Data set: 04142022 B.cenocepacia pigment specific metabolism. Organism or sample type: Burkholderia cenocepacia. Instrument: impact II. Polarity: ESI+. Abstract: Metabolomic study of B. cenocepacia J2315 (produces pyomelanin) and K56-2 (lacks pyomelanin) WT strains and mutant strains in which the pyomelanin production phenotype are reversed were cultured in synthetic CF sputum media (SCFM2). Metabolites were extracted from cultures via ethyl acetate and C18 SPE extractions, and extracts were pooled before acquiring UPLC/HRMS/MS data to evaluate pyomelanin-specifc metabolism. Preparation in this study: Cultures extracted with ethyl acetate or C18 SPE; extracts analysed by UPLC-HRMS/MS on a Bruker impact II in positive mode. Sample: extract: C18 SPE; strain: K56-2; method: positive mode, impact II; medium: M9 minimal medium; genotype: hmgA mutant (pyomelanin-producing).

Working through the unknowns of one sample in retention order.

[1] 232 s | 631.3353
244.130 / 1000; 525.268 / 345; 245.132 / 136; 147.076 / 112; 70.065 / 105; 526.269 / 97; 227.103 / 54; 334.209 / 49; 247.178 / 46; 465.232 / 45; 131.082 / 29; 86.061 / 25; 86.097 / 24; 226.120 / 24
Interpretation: Low-mass fragments fit 147.076 C5H11N2O3+, 70.065 C4H8N+.

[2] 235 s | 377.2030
243.088 / 1000 <C14H13NO3+•>; 377.203 / 981 <C15H29N4O7+ (precursor)>; 86.060 / 810 <C4H8NO+>; 131.082 / 554 <C5H11N2O2+>; 70.065 / 467 <C4H8N+>; 368.198 / 390; 114.055 / 327 <C5H8NO2+>; 97.101 / 313 <C7H13+>; 113.071 / 292 <C5H9N2O+>; 125.096 / 285 <C8H13O+>; 306.153 / 262; 88.076 / 262 <C4H10NO+>; 172.088 / 230 <C10H10N3+>; 105.102 / 172 <C4H13N2O+>
Interpretation: Best ion formula, uncertain: C15H29N4O7+. This spectrum alone may not be enough to confirm it. Estimated probability 0.55.

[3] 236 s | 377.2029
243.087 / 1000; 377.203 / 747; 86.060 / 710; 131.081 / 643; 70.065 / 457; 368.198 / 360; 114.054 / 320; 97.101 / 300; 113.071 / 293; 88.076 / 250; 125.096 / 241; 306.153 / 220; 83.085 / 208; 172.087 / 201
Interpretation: Low-mass fragments fit 131.081 C5H11N2O2+, 125.096 C8H13O+, 114.054 C5H8NO2+, 113.071 C5H9N2O+, 97.101 C7H13+, 88.076 C4H10NO+, 86.060 C4H8NO+, 83.085 C6H11+, 70.065 C4H8N+. Possible markers: 70.065 (proline immonium).

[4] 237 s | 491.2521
263.139 / 1000 <C14H19N2O3+>; 70.065 / 533 <C4H8N+>; 369.205 / 340; 229.154 / 225 <C11H21N2O3+>; 72.080 / 158 <C4H10N+>; 264.142 / 138; 491.250 / 131 <C24H35N4O7+ (precursor)>; 120.081 / 113 <C8H10N+>; 369.706 / 110; 86.060 / 106 <C4H8NO+>; 245.129 / 96 <C14H17N2O2+>; 131.081 / 94 <C5H11N2O2+>; 136.076 / 77 <C8H10NO+>; 201.125 / 62
Interpretation: Tentatively CCC(C)C(NC(=O)C(N)CC(=O)O)C(=O)N1CCCC1C(=O)NC(Cc1ccccc1)C(=O)O or a related isomer (C24H34N4O7, [M+H]+). Estimated probability 0.52.
Candidates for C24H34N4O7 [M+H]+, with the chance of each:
  0.10 CC(C)C(NC(=O)C(N)CCC(=O)O)C(=O)N1CCCC1C(=O)NC(Cc1ccccc1)C(=O)O (in silico)
  0.05 CCC(C)C(NC(=O)C(N)CC(=O)O)C(=O)N1CCCC1C(=O)NC(Cc1ccccc1)C(=O)O
  0.04 CC(C)C(N)C(=O)NC(CCC(=O)O)C(=O)N1CCCC1C(=O)NC(Cc1ccccc1)C(=O)O (in silico)
  0.81 not listed

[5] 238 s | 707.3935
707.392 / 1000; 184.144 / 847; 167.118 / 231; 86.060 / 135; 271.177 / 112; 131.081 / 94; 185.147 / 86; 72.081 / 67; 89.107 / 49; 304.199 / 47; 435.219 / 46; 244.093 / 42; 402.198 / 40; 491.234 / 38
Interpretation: Low-mass fragments fit 167.118 C9H15N2O+, 131.081 C5H11N2O2+, 89.107 C4H13N2+, 86.060 C4H8NO+, 72.081 C4H10N+.

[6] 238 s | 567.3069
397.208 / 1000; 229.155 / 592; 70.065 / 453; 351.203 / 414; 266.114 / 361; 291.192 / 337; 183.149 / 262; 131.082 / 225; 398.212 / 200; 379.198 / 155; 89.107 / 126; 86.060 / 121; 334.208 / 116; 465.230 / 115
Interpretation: Low-mass fragments fit 131.082 C5H11N2O2+, 89.107 C4H13N2+, 86.060 C4H8NO+, 70.065 C4H8N+. Possible markers: 70.065 (proline immonium).

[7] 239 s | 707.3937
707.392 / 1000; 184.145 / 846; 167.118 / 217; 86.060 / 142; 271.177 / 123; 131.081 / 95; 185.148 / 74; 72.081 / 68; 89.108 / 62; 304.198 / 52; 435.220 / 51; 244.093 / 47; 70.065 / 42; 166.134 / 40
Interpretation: Low-mass fragments fit 167.118 C9H15N2O+, 131.081 C5H11N2O2+, 89.108 C4H13N2+, 86.060 C4H8NO+, 72.081 C4H10N+.

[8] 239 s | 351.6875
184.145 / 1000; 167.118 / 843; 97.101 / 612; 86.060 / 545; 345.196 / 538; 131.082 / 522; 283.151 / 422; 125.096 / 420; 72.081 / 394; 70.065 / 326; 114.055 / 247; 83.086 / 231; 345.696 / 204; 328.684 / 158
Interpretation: Low-mass fragments fit 131.082 C5H11N2O2+, 125.096 C8H13O+, 114.055 C5H8NO2+, 97.101 C7H13+, 86.060 C4H8NO+, 83.086 C6H11+, 72.081 C4H10N+, 70.065 C4H8N+. Possible markers: 70.065 (proline immonium).

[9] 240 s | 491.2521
263.139 / 1000 <C14H19N2O3+>; 70.065 / 468 <C4H8N+>; 369.205 / 261; 229.155 / 235 <C11H21N2O3+>; 264.142 / 150; 72.081 / 149 <C4H10N+>; 491.250 / 113 <C24H35N4O7+ (precursor)>; 369.707 / 86; 120.081 / 86 <C8H10N+>; 245.128 / 83 <C14H17N2O2+>; 136.076 / 69 <C8H10NO+>; 201.124 / 68 <C9H17N2O3+>; 86.060 / 68 <C4H8NO+>; 229.119 / 68
Interpretation: Tentatively CCC(C)C(NC(=O)C(N)CC(=O)O)C(=O)N1CCCC1C(=O)NC(Cc1ccccc1)C(=O)O or a related isomer (C24H34N4O7, [M+H]+). Estimated probability 0.52.
Candidates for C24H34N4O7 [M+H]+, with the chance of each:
  0.10 CC(C)C(NC(=O)C(N)CCC(=O)O)C(=O)N1CCCC1C(=O)NC(Cc1ccccc1)C(=O)O (in silico)
  0.05 CCC(C)C(NC(=O)C(N)CC(=O)O)C(=O)N1CCCC1C(=O)NC(Cc1ccccc1)C(=O)O
  0.04 CC(C)C(N)C(=O)NC(CCC(=O)O)C(=O)N1CCCC1C(=O)NC(Cc1ccccc1)C(=O)O (in silico)
  0.81 not listed

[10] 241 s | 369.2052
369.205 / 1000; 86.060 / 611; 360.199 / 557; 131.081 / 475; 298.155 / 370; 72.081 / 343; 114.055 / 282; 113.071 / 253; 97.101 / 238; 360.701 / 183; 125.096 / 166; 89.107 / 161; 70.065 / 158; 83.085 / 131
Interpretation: Low-mass fragments fit 131.081 C5H11N2O2+, 125.096 C8H13O+, 114.055 C5H8NO2+, 113.071 C5H9N2O+, 97.101 C7H13+, 89.107 C4H13N2+, 86.060 C4H8NO+, 83.085 C6H11+, 72.081 C4H10N+, 70.065 C4H8N+. Possible markers: 70.065 (proline immonium).

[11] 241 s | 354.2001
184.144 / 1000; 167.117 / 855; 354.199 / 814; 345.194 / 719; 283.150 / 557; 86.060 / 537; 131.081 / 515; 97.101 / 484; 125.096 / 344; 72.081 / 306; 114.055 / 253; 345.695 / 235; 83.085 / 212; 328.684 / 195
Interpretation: Low-mass fragments fit 167.117 C9H15N2O+, 131.081 C5H11N2O2+, 125.096 C8H13O+, 114.055 C5H8NO2+, 97.101 C7H13+, 86.060 C4H8NO+, 83.085 C6H11+, 72.081 C4H10N+.

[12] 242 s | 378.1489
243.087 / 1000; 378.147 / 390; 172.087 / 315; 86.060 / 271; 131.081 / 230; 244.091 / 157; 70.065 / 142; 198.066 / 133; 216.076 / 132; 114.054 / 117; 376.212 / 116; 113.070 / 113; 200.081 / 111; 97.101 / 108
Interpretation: Tentatively Riboflavin, Cc1cc2nc3c(=O)[nH]c(=O)nc-3n(CC(O)C(O)C(O)CO)c2cc1C (C17H20N4O6, [M+H]+). What was isolated is the M+1 isotope of that ion. Estimated probability 0.61.

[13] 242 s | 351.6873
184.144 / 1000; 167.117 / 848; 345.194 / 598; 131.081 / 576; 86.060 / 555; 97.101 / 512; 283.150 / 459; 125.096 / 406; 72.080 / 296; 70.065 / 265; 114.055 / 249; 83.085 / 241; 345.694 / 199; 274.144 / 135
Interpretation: Low-mass fragments fit 131.081 C5H11N2O2+, 125.096 C8H13O+, 114.055 C5H8NO2+, 97.101 C7H13+, 86.060 C4H8NO+, 83.085 C6H11+, 72.080 C4H10N+, 70.065 C4H8N+. Possible markers: 70.065 (proline immonium).

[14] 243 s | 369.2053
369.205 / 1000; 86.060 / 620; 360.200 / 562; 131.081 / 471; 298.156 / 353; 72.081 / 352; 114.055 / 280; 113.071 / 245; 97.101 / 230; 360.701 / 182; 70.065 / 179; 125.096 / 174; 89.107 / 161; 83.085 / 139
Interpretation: Low-mass fragments fit 131.081 C5H11N2O2+, 125.096 C8H13O+, 114.055 C5H8NO2+, 113.071 C5H9N2O+, 97.101 C7H13+, 89.107 C4H13N2+, 86.060 C4H8NO+, 83.085 C6H11+, 72.081 C4H10N+, 70.065 C4H8N+. Possible markers: 70.065 (proline immonium).

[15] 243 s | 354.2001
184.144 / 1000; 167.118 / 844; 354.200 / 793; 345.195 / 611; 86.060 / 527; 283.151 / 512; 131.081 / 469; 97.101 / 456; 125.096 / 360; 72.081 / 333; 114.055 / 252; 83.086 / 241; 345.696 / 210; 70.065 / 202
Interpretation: Low-mass fragments fit 167.118 C9H15N2O+, 131.081 C5H11N2O2+, 125.096 C8H13O+, 114.055 C5H8NO2+, 97.101 C7H13+, 86.060 C4H8NO+, 83.086 C6H11+, 72.081 C4H10N+, 70.065 C4H8N+. Possible markers: 70.065 (proline immonium).

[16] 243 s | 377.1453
377.145 / 1000 <C17H21N4O6+ (precursor)>; 243.087 / 555 <C12H11N4O2+>; 172.087 / 160 <C10H10N3+>; 86.060 / 131 <C4H8NO+>; 304.156 / 92; 70.065 / 90 <C4H8N+>; 131.081 / 86 <C5H11N2O2+>; 244.090 / 77; 198.066 / 72 <C11H8N3O+>; 216.077 / 70 <C11H10N3O2+>; 97.101 / 70 <C7H13+>; 114.055 / 62 <C5H8NO2+>; 125.096 / 61 <C8H13O+>; 113.071 / 60 <C5H9N2O+>
Interpretation: Tentatively Riboflavin, Cc1cc2nc3c(=O)[nH]c(=O)nc-3n(CC(O)C(O)C(O)CO)c2cc1C (C17H20N4O6, [M+H]+). Estimated probability 0.66.
Candidates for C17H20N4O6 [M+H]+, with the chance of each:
  0.66 Riboflavin, Cc1cc2nc3c(=O)[nH]c(=O)nc-3n(CC(O)C(O)C(O)CO)c2cc1C
  0.10 Cc1cc2nc(-c3nnco3)c(=O)n(CC(O)C(O)C(O)CO)c2cc1C
  0.07 Cc1cc2nc3[nH]c(=O)n(CC(O)C(O)C(O)CO)c(=O)c3nc2cc1C
  0.05 Cc1cccc2c1nc1c(=O)n(C)c(=O)nc-1n2CC(O)C(O)C(O)CO
  0.12 not listed

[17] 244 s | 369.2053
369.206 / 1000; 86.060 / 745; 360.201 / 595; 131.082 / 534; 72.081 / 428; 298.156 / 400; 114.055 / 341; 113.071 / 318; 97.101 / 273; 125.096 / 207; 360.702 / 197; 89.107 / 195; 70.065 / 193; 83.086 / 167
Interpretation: Low-mass fragments fit 131.082 C5H11N2O2+, 125.096 C8H13O+, 114.055 C5H8NO2+, 113.071 C5H9N2O+, 97.101 C7H13+, 89.107 C4H13N2+, 86.060 C4H8NO+, 83.086 C6H11+, 72.081 C4H10N+, 70.065 C4H8N+. Possible markers: 70.065 (proline immonium).

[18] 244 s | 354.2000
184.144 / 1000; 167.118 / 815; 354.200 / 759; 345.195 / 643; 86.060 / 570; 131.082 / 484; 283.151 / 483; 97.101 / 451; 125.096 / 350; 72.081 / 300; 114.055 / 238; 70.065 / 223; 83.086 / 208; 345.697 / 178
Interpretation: Low-mass fragments fit 167.118 C9H15N2O+, 131.082 C5H11N2O2+, 125.096 C8H13O+, 114.055 C5H8NO2+, 97.101 C7H13+, 86.060 C4H8NO+, 83.086 C6H11+, 72.081 C4H10N+, 70.065 C4H8N+. Possible markers: 70.065 (proline immonium).

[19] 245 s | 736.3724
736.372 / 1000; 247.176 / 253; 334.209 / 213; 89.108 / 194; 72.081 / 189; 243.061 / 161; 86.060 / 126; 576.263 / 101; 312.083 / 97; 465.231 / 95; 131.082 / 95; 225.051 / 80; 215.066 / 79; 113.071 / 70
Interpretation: Low-mass fragments fit 131.082 C5H11N2O2+, 113.071 C5H9N2O+, 89.108 C4H13N2+, 86.060 C4H8NO+, 72.081 C4H10N+.

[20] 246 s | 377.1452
377.145 / 1000 <C17H21N4O6+ (precursor)>; 243.088 / 752 <C12H11N4O2+>; 172.087 / 254 <C10H10N3+>; 86.060 / 237 <C4H8NO+>; 70.065 / 148 <C4H8N+>; 131.081 / 126 <C5H11N2O2+>; 97.101 / 118 <C7H13+>; 198.066 / 116 <C11H8N3O+>; 244.091 / 107; 114.055 / 100 <C5H8NO2+>; 216.077 / 98 <C11H10N3O2+>; 367.207 / 86; 113.071 / 86 <C5H9N2O+>; 304.156 / 82
Interpretation: Tentatively Riboflavin, Cc1cc2nc3c(=O)[nH]c(=O)nc-3n(CC(O)C(O)C(O)CO)c2cc1C (C17H20N4O6, [M+H]+). Estimated probability 0.66.
Candidates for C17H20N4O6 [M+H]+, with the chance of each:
  0.66 Riboflavin, Cc1cc2nc3c(=O)[nH]c(=O)nc-3n(CC(O)C(O)C(O)CO)c2cc1C
  0.10 Cc1cc2nc(-c3nnco3)c(=O)n(CC(O)C(O)C(O)CO)c2cc1C
  0.08 Cc1cc2nc3[nH]c(=O)n(CC(O)C(O)C(O)CO)c(=O)c3nc2cc1C
  0.05 Cc1cccc2c1nc1c(=O)n(C)c(=O)nc-1n2CC(O)C(O)C(O)CO
  0.11 not listed

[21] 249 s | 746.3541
746.354 / 1000 <C35H52N7O9S+ (precursor)>; 244.166 / 850 <C11H22N3O3+>; 217.134 / 575 <C13H17N2O+>; 70.065 / 202 <C4H8N+>; 259.075 / 180; 226.155 / 147 <C11H20N3O2+>; 147.113 / 91 <C6H15N2O2+>; 245.168 / 82; 218.137 / 81; 292.130 / 76; 195.077 / 63 <C9H11N2O3+>; 682.356 / 61; 129.103 / 61 <C6H13N2O+>; 167.081 / 58 <C8H11N2O2+>
Interpretation: Ion C35H52N7O9S+, likely [M+H]+ of C35H51N7O9S; structure open. Estimated probability 0.88.
Candidates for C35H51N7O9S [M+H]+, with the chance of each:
  0.20 CS(=O)CCC(NC(=O)C1CCC(=O)N1)C(=O)N1CCCC1C(=O)NC(Cc1ccccc1)C(=O)N1CCCC1C(=O)NC(CCCCN)C(=O)O (in silico)
  0.80 not listed

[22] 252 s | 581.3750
291.191 / 1000 <C13H27N2O5+>; 131.081 / 245 <C5H11N2O2+>; 116.071 / 132 <C5H10NO2+>; 292.195 / 131; 149.092 / 109 <C5H13N2O3+>; 114.055 / 78 <C5H8NO2+>; 273.181 / 66 <C13H25N2O4+>; 86.060 / 50 <C4H8NO+>; 70.065 / 26
Interpretation: Best ion formula, uncertain: C26H53N4O10+. Estimated probability 0.76.

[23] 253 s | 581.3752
291.192 / 1000 <C13H27N2O5+>; 131.082 / 247 <C5H11N2O2+>; 292.195 / 134; 116.071 / 126 <C5H10NO2+>; 149.092 / 93 <C5H13N2O3+>; 114.055 / 77 <C5H8NO2+>; 273.181 / 64 <C13H25N2O4+>; 86.060 / 47 <C4H8NO+>; 85.076 / 22; 255.171 / 21; 132.065 / 20
Interpretation: Best ion formula, uncertain: C26H53N4O10+. Estimated probability 0.76.

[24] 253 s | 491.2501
263.139 / 1000 <C14H19N2O3+>; 70.065 / 447 <C4H8N+>; 229.155 / 252 <C11H21N2O3+>; 72.081 / 152 <C4H10N+>; 264.143 / 135; 491.250 / 130 <C24H35N4O7+ (precursor)>; 229.119 / 77 <C10H17N2O4+>; 136.076 / 73 <C8H10NO+>; 120.081 / 60 <C8H10N+>; 201.124 / 56; 102.055 / 55 <C4H8NO2+>; 199.107 / 43 <C9H15N2O3+>; 166.087 / 32; 86.097 / 26
Interpretation: Tentatively CCC(C)C(NC(=O)C(N)CC(=O)O)C(=O)N1CCCC1C(=O)NC(Cc1ccccc1)C(=O)O or a related isomer (C24H34N4O7, [M+H]+). Estimated probability 0.52.
Candidates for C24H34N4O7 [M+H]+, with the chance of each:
  0.10 CC(C)C(NC(=O)C(N)CCC(=O)O)C(=O)N1CCCC1C(=O)NC(Cc1ccccc1)C(=O)O (in silico)
  0.05 CCC(C)C(NC(=O)C(N)CC(=O)O)C(=O)N1CCCC1C(=O)NC(Cc1ccccc1)C(=O)O
  0.04 CC(C)C(N)C(=O)NC(CCC(=O)O)C(=O)N1CCCC1C(=O)NC(Cc1ccccc1)C(=O)O (in silico)
  0.81 not listed

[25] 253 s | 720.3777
720.378 / 1000 <C30H54N7O13+ (precursor)>; 184.145 / 623 <C9H18N3O+>; 167.118 / 237 <C9H15N2O+>; 72.081 / 120 <C4H10N+>; 271.177 / 106 <C12H23N4O3+>; 159.076 / 104 <C6H11N2O3+>; 702.368 / 91 <C30H52N7O12+ (H2O lost)>; 247.177 / 90 <C10H23N4O3+>; 89.108 / 85 <C4H13N2+>; 131.082 / 79 <C5H11N2O2+>; 718.363 / 70; 185.148 / 63; 291.191 / 63 <C13H27N2O5+>; 560.268 / 60
Interpretation: Best ion formula, uncertain: C30H54N7O13+. Estimated probability 0.63.

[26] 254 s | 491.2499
263.139 / 1000 <C14H19N2O3+>; 70.065 / 465 <C4H8N+>; 229.155 / 320 <C11H21N2O3+>; 491.250 / 137 <C24H35N4O7+ (precursor)>; 264.142 / 112; 72.081 / 94 <C4H10N+>; 120.081 / 87 <C8H10N+>; 136.076 / 82 <C8H10NO+>; 102.055 / 67 <C4H8NO2+>; 229.118 / 64 <C10H17N2O4+>; 201.122 / 49 <C9H17N2O3+>; 199.107 / 44 <C9H15N2O3+>; 245.128 / 37; 230.157 / 35
Interpretation: Tentatively CCC(C)C(NC(=O)C(N)CC(=O)O)C(=O)N1CCCC1C(=O)NC(Cc1ccccc1)C(=O)O or a related isomer (C24H34N4O7, [M+H]+). Estimated probability 0.52.
Candidates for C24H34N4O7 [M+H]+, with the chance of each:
  0.10 CC(C)C(NC(=O)C(N)CCC(=O)O)C(=O)N1CCCC1C(=O)NC(Cc1ccccc1)C(=O)O (in silico)
  0.05 CCC(C)C(NC(=O)C(N)CC(=O)O)C(=O)N1CCCC1C(=O)NC(Cc1ccccc1)C(=O)O
  0.04 CC(C)C(N)C(=O)NC(CCC(=O)O)C(=O)N1CCCC1C(=O)NC(Cc1ccccc1)C(=O)O (in silico)
  0.81 not listed

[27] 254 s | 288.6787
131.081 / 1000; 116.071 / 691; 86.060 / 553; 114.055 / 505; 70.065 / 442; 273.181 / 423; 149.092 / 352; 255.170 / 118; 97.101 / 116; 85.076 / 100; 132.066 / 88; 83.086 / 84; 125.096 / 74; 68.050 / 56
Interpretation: Low-mass fragments fit 86.060 C4H8NO+, 85.076 C4H9N2+, 83.086 C6H11+, 70.065 C4H8N+, 68.050 C4H6N+. Possible markers: 70.065 (proline immonium).

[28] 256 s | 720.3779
720.377 / 1000 <C30H54N7O13+ (precursor)>; 184.145 / 622 <C9H18N3O+>; 167.118 / 203 <C9H15N2O+>; 159.077 / 118 <C6H11N2O3+>; 702.365 / 94 <C30H52N7O12+ (H2O lost)>; 72.081 / 91 <C4H10N+>; 718.361 / 88; 247.177 / 87; 560.267 / 86; 89.107 / 82 <C4H13N2+>; 271.177 / 78; 131.082 / 76 <C5H11N2O2+>; 227.067 / 74; 334.208 / 68 <C13H28N5O5+>
Interpretation: Best ion formula, uncertain: C30H54N7O13+. Estimated probability 0.63.

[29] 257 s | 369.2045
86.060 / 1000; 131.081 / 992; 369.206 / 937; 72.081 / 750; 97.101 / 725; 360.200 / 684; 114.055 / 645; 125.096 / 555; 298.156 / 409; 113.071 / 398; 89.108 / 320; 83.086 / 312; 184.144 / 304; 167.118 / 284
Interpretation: Low-mass fragments fit 167.118 C9H15N2O+, 131.081 C5H11N2O2+, 125.096 C8H13O+, 114.055 C5H8NO2+, 113.071 C5H9N2O+, 97.101 C7H13+, 89.108 C4H13N2+, 86.060 C4H8NO+, 83.086 C6H11+, 72.081 C4H10N+.
